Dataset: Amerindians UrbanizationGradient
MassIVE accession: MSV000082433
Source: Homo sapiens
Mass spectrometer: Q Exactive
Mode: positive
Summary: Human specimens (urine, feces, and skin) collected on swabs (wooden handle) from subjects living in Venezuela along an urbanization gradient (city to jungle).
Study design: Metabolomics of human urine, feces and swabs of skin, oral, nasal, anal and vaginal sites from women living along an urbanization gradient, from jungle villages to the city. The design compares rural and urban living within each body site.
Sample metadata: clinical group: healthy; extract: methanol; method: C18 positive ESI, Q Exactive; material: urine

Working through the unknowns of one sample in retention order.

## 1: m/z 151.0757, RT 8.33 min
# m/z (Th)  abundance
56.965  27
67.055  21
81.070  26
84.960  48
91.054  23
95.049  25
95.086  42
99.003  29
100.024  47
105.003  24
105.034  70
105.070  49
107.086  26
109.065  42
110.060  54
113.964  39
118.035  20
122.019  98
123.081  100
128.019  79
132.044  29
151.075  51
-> Neutral losses: CO to 123.081, C2H2O to 109.065, CH2O2 to 105.070, C2H6O to 105.034. Fragments: 123.081 C8H11O+, 109.065 C7H9O+, 105.070 C8H9+, 105.034 C7H5O+, 95.086 C7H11+, 81.070 C6H9+. The ion is C9H11O2+. Possibly formed in the source.

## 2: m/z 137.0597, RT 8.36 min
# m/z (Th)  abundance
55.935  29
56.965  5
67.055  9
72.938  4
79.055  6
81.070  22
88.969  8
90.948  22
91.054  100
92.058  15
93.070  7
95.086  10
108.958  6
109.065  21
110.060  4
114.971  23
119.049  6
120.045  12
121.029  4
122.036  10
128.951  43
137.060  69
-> Neutral losses: CO to 109.065, CH2O2 to 91.054. Main product ions: 109.065 C7H9O+, 91.054 C7H7+, 81.070 C6H9+, 67.055 C5H7+. C8H9O2+; most likely C8H8O2 as [M+H]+. No structure assigned.

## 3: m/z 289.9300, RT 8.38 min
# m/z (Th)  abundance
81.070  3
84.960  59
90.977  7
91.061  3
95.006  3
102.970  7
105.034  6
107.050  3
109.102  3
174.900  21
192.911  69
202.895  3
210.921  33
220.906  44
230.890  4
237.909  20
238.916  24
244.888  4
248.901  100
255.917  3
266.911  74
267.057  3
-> Reads as inorganic or metal-containing ion.

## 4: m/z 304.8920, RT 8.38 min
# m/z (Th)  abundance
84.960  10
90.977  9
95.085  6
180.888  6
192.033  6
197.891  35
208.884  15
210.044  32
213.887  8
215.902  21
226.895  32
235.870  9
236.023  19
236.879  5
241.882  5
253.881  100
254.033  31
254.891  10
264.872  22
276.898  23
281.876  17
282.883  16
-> Reads as inorganic or metal-containing ion.

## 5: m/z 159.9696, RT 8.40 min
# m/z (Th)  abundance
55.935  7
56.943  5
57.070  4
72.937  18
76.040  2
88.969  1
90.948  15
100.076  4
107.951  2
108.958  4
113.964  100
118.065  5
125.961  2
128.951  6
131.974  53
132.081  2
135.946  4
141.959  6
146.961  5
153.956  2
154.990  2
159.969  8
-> Reads as inorganic or metal-containing ion.

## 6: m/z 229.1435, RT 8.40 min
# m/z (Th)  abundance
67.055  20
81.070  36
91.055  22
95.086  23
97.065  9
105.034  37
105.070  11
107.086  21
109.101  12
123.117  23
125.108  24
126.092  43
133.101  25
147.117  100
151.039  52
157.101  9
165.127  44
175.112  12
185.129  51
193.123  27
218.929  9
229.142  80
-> Neutral losses: 2 H2O to 193.123, 3 H2O to 175.112, CH2O2 + H2O to 165.127. Fragments with one fitting formula: 125.108 C7H13N2+, 123.117 C9H15+, 107.086 C8H11+, 95.086 C7H11+, 81.070 C6H9+.

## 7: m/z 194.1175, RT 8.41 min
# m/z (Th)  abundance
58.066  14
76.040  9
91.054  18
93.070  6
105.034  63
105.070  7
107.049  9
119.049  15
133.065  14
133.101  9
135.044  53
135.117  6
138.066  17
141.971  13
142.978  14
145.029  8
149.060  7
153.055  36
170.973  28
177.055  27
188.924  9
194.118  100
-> Neutral losses: C2H7N to 149.060, C3H9N to 135.044. Fragments: 135.044 C8H7O2+, 105.034 C7H5O+, 91.054 C7H7+. Best ion formula, uncertain: C11H16NO2+.

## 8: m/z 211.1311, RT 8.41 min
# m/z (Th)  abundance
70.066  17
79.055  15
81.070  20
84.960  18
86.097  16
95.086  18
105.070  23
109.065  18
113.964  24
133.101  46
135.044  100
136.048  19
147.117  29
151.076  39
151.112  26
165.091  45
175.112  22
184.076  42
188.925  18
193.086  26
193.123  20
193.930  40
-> Fragments with one fitting formula: 147.117 C11H15+, 133.101 C10H13+, 105.070 C8H9+, 86.097 C5H12N+.

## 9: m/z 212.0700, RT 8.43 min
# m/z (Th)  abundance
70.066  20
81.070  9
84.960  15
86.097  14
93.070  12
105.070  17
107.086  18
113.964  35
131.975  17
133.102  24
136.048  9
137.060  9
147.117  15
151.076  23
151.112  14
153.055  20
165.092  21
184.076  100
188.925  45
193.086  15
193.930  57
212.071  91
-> Neutral losses: CO to 184.076. Fragments with one fitting formula: 153.055 C8H9O3+, 133.102 C10H13+, 105.070 C8H9+, 86.097 C5H12N+, 70.066 C4H8N+. Commonly read as 70.066 (proline immonium), though other structures fit.

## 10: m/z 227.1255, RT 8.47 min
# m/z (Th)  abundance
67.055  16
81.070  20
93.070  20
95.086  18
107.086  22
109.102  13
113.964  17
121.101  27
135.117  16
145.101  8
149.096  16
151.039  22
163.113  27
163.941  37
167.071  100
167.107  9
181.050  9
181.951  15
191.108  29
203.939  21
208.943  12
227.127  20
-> Best ion formula, uncertain: C10H20NaO4+. The call may need more than this one scan. Some main peaks are unassigned, so the spectrum may be mixed.

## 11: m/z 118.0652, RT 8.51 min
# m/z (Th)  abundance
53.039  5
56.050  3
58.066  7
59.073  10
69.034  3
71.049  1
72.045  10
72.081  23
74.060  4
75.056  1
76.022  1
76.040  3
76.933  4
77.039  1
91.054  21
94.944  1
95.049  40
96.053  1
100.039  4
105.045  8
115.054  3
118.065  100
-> Neutral losses: HCN to 91.054. Fragments: 91.054 C7H7+, 53.039 C4H5+. The ion is C8H8N+.

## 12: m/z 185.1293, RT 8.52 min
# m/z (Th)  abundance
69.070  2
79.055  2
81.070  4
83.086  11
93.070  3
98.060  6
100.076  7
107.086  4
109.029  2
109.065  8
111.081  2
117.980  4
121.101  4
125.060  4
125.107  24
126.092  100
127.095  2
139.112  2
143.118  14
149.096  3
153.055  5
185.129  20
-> Neutral losses: C2H2O to 143.118, C2H4O2 to 125.107. Main product ions: 143.118 C7H15N2O+, 126.092 C7H12NO+, 125.107 C7H13N2+, 83.086 C6H11+. C9H17N2O2+; most likely C9H16N2O2 as [M+H]+. No structure assigned.
Possible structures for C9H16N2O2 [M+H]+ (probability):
  N-[3-(2-oxopyrrolidin-1-yl)propyl]acetamide, CC(=O)NCCCN1CCCC1=O, p=24%
  not listed, p=76%

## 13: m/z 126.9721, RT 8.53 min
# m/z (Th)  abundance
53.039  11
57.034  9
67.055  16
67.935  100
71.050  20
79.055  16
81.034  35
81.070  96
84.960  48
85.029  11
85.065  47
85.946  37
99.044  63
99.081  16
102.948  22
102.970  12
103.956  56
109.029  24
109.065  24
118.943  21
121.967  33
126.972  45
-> Reads as chromium adduct ion (CrC2H5NO2+).

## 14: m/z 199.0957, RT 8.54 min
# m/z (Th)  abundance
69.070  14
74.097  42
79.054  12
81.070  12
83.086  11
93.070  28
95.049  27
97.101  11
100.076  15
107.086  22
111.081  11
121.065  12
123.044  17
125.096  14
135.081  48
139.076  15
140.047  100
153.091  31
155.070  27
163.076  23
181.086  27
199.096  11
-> Neutral losses: H2O to 181.086, 2 H2O to 163.076, CH2O2 to 153.091, CH2O2 + H2O to 135.081. Fragment formulas: 153.091 C9H13O2+, 135.081 C9H11O+. C10H15O4+; most likely C10H14O4 as [M+H]+. No structure assigned.

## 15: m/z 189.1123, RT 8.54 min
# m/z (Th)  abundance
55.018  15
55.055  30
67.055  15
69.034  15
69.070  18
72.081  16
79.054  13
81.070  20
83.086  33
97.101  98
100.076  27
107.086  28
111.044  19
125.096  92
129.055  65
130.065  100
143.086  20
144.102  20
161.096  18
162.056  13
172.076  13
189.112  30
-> Neutral losses: CH2O2 + H2O to 125.096. Fragment formulas: 125.096 C8H13O+, 97.101 C7H13+. C9H17O4+; most likely C9H16O4 as [M+H]+. No structure assigned.
Possible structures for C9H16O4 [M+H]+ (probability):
  Azelaic acid, O=C(O)CCCCCCCC(=O)O, p=30%
  not listed, p=70%

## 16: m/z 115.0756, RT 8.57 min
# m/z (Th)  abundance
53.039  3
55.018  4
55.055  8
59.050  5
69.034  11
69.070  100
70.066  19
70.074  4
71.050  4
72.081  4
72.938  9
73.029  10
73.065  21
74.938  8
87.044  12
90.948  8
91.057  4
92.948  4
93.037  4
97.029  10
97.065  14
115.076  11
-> Neutral losses: H2O to 97.065, C2H4 to 87.044, C2H2O to 73.065, CH2O2 to 69.070. Fragments with one fitting formula: 97.065 C6H9O+, 87.044 C4H7O2+, 73.065 C4H9O+, 70.066 C4H8N+, 69.070 C5H9+. Commonly read as 70.066 (proline immonium), though other structures fit.

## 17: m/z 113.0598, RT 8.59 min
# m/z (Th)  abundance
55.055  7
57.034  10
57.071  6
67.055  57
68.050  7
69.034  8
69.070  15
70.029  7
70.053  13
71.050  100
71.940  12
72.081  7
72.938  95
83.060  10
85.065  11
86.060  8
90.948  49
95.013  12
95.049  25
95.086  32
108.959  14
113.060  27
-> Neutral losses: H2O to 95.049, C2H2O to 71.050, CO2 to 69.070, CH2O2 to 67.055. Main product ions: 95.049 C6H7O+, 85.065 C5H9O+, 71.050 C4H7O+, 69.070 C5H9+, 67.055 C5H7+, 57.034 C3H5O+. C6H9O2+; most likely C6H8O2 as [M+H]+. No structure assigned.

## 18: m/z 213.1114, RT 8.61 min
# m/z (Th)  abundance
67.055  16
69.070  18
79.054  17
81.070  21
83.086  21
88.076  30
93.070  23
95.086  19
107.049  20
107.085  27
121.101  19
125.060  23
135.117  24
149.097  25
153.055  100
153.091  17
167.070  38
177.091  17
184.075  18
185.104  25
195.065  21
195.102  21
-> Neutral losses: H2O to 195.102, C2H6O to 167.070, CH2O2 + H2O to 149.097, C5H8O4 to 81.070. Peaks explained: 167.070 C9H11O3+, 153.055 C8H9O3+, 149.097 C10H13O+, 107.085 C8H11+. C11H17O4+; most likely C11H16O4 as [M+H]+. No structure assigned.

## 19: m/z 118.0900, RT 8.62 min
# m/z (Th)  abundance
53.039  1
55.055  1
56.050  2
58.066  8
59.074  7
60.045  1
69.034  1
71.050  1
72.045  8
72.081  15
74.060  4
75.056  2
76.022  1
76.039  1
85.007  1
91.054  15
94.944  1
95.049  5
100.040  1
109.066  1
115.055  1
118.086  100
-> Unassigned.

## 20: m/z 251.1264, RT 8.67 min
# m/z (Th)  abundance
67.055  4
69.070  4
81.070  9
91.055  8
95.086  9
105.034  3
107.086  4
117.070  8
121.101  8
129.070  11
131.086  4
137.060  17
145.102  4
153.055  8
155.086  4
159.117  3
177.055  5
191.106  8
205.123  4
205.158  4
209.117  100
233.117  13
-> Neutral losses: H2O to 233.117. Best ion formula, uncertain: C14H19O4+. A better scan would help confirm this.

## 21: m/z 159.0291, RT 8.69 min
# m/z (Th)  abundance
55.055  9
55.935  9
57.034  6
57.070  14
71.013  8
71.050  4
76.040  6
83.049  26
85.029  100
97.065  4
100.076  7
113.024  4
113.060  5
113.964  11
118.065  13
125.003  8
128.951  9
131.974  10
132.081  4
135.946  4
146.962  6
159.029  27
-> Neutral losses: C2H2O3 to 85.029. Best ion formula, uncertain: C6H7O5+. Possibly formed in the source.

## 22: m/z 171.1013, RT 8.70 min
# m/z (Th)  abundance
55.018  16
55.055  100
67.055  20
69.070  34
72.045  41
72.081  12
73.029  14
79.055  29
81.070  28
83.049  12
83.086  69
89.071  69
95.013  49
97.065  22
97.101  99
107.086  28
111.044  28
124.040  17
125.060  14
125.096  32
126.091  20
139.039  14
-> Neutral losses: CH2O2 to 125.096, C2H6O to 125.060, CH2O2 + H2O to 107.086, C2H2O3 to 97.101. Fragments: 97.101 C7H13+, 83.086 C6H11+, 55.055 C4H7+. The ion is C9H15O3+.
Possible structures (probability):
  Azelaic acid, O=C(O)CCCCCCCC(=O)O as [M+H-H2O]+, p=23%
  3-pentan-3-yloxolane-2,5-dione, CCC(CC)C1CC(=O)OC1=O as [M+H]+, p=4%
  not listed, p=73%
